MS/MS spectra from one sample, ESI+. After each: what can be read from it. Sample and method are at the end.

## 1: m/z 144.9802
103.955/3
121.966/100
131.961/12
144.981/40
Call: Likely inorganic or metal-containing ion. Estimated probability 0.80. Retention time: 9.4 min.

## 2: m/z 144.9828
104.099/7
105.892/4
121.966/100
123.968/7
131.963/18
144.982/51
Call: Likely inorganic or metal-containing ion. Estimated probability 0.80. Retention time: 9.4 min.

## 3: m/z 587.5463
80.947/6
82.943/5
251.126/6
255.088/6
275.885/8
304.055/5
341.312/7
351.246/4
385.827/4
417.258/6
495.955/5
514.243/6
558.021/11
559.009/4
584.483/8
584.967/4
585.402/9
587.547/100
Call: Tentative composition C36H72N2NaO2+. This ion alone may not settle the call. Retention time: 8.7 min.

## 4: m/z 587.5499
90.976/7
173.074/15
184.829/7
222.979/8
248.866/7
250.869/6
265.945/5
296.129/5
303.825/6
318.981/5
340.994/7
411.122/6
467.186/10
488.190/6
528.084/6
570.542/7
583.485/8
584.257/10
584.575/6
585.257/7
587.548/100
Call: Tentative composition C36H72N2NaO2+. This ion alone may not settle the call. Retention time: 8.7 min.

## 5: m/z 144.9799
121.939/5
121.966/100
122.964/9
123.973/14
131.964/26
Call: Likely inorganic or metal-containing ion. A better scan would help confirm this. Estimated probability 0.61. Retention time: 9.6 min.

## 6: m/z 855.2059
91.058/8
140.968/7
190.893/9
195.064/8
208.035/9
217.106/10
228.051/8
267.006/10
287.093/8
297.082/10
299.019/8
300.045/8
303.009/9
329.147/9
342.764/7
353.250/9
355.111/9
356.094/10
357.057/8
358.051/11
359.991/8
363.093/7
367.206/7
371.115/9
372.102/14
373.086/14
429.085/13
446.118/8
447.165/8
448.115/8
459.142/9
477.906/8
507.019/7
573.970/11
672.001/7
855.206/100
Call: Tentative composition C42H40NaO18+. A better scan would help confirm this. Estimated probability 0.76. Retention time: 9.3 min.

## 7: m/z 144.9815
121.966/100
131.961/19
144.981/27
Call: Tentative composition C2H7ClO3P+. A better scan would help confirm this. Some main peaks are unassigned, so the spectrum may be mixed. Retention time: 9.2 min.

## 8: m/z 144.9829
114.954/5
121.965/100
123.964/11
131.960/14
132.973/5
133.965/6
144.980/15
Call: Likely inorganic or metal-containing ion. Estimated probability 0.80. Retention time: 9.4 min.

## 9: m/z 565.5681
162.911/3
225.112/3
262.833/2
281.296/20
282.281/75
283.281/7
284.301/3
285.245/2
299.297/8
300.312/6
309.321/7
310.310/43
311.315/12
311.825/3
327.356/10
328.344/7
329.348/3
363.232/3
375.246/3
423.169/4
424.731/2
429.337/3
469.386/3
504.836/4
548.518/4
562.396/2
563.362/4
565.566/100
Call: Ion formula C36H73N2O2+; adduct and structure open. A better scan would help confirm this. Retention time: 8.7 min.

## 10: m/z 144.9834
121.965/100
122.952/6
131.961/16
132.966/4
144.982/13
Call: Tentative composition C5H2N2NaS+. A better scan would help confirm this. Some main peaks are unassigned, so the spectrum may be mixed. Retention time: 9.1 min.

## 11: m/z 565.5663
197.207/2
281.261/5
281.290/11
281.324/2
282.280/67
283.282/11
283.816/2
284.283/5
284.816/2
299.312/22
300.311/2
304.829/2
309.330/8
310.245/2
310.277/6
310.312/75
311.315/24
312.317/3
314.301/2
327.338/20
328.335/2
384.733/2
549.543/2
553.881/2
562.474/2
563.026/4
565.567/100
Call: Ion formula C36H73N2O2+; adduct and structure open. A better scan would help confirm this. Retention time: 8.8 min.

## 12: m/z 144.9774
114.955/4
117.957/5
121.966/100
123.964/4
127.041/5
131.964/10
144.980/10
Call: Likely inorganic or metal-containing ion. Estimated probability 0.80. Retention time: 9.6 min.

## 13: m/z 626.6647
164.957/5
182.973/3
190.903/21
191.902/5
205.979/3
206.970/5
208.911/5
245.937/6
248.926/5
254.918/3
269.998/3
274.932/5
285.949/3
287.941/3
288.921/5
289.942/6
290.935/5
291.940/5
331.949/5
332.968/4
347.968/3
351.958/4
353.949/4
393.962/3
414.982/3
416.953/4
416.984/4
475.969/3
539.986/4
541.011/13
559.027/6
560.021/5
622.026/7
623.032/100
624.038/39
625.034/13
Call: Likely inorganic or metal-containing ion. Estimated probability 0.65. Retention time: 9.2 min.

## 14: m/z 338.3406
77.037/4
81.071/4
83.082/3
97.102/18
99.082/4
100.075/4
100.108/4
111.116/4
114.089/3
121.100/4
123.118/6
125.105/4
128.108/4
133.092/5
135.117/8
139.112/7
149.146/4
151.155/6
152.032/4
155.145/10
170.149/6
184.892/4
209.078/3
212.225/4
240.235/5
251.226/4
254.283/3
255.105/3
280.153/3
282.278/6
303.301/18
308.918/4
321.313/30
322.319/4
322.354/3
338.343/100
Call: Precursor loses NH3 to 321.313, C4H8 to 282.278. Peaks explained: 282.278 C18H36NO+, 139.112 C9H15O+, 135.117 C10H15+, 123.118 C9H15+. Tentative composition C22H44NO+. Retention time: 8.2 min.

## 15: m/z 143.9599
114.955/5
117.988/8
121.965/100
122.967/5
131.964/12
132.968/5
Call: Likely inorganic or metal-containing ion. Estimated probability 0.80. Retention time: 9.5 min.

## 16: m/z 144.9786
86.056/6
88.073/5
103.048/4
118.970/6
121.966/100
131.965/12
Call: Likely inorganic or metal-containing ion. A better scan would help confirm this. Estimated probability 0.69. Retention time: 9.4 min.

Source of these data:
Run details: a blank or control run
